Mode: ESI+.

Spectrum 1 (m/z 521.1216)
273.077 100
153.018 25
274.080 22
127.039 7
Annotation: Composition C24H25O13+; not identified further. Class: Flavonoids. A better scan would help confirm this. (p = 0.97). RT 7.4 min.
Peak formulas, by exact mass: 273.077 C15H13O5+; 153.018 C7H5O4+; 127.039 C6H7O3+

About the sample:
Source: Glycocystis beckeri
Mass spectrometer: micrOTOF-Q II
Phylogenetic clade: ag
Setting: southwestern temperate
Material: leaf extract
Data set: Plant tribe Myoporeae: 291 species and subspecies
